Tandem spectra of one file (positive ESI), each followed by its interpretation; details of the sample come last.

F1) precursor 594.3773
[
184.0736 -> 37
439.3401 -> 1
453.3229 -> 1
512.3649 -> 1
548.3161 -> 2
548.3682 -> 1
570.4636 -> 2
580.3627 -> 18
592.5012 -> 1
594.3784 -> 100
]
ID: Tentatively the lipid PC 21:1;O (C29H56NO9P, [M+H]+). Estimated probability 0.54. Retention time: 121 s.
Peak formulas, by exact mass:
580.3627 C28H55NO9P+ (CH2 lost)
594.3784 C29H57NO9P+ precursor

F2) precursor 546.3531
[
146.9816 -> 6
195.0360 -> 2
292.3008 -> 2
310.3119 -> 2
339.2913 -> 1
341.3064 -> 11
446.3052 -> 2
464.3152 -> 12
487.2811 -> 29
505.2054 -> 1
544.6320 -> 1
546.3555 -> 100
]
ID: Likely the lipid LPC 18:0 (C26H54NO7P, [M+Na]+). Estimated probability 0.71. Retention time: 132 s.
Peak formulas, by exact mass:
146.9816 C2H5NaO4P+
292.3008 C20H38N+
310.3119 C20H40NO+
339.2913 C21H39O3+
341.3064 C21H41O3+
446.3052 C23H45NO5P+ (C3H9NaO2 lost)
464.3152 C23H47NO6P+ (C3H7NaO lost)
487.2811 C23H45NaO7P+ (C3H9N lost)
546.3555 C26H54NNaO7P+ precursor

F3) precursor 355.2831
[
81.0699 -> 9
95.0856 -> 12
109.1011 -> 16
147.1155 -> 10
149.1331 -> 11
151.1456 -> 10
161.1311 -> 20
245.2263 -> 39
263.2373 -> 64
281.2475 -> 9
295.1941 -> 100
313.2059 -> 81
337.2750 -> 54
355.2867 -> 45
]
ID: Ion formula C21H39O4+; adduct and structure open. This scan alone may not settle the call. Retention time: 133 s.

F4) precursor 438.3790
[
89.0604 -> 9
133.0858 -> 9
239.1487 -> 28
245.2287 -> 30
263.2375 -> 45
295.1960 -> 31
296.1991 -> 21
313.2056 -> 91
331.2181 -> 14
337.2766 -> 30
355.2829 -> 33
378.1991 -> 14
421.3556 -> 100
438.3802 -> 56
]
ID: Ion formula C23H52NO6+; adduct and structure open. This scan alone may not settle the call. Much of the strong signal is not assigned to this ion. Retention time: 133 s.

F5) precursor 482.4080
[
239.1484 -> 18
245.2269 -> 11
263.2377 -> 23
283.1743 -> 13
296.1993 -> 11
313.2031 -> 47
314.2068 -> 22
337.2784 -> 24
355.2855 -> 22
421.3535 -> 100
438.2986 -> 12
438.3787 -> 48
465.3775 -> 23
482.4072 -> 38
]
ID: Likely formula C25H52O7 ([M+NH4]+, ion C25H56NO7+). Retention time: 133 s.

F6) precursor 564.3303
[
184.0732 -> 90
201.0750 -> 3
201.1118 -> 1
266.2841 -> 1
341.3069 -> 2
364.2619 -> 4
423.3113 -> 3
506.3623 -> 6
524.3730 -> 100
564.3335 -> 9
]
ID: Ion formula probably C27H51NO9P+. Retention time: 133 s.

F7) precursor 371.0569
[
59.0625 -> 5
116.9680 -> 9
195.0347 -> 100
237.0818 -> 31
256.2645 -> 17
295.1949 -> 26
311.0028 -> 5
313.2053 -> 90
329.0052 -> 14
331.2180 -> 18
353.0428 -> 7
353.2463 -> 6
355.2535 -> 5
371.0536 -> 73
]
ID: Reads as metal adduct ion. This scan alone may not settle the call. Estimated probability 0.68. Retention time: 138 s.

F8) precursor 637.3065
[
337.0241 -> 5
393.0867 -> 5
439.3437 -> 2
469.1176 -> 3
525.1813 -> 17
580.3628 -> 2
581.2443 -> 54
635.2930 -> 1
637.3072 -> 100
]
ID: Ion formula probably C33H51O8P2+. Another ion of the same compound would help confirm this. Estimated probability 0.76. Retention time: 159 s.
Peak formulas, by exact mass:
337.0241 C11H15O8P2+
393.0867 C15H23O8P2+
439.3437 C26H47O5+ (C7H4O3P2 lost)
469.1176 C21H27O8P2+ (C12H24 lost)
525.1813 C25H35O8P2+ (C8H16 lost)
581.2443 C29H43O8P2+ (C4H8 lost)
637.3072 C33H51O8P2+ precursor

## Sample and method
Organism: Rattus norvegicus
Preparation in this study: Lipid extraction from supraspinatus muscle.
Sample: health: rotator cuff tear; setting: right shoulder; material: supraspinatus muscle; time: 30 days after surgery
Title: Metabolomics Workbench ST000666 - GNPS - Rat Rotator Cuff Lipidomics
Repository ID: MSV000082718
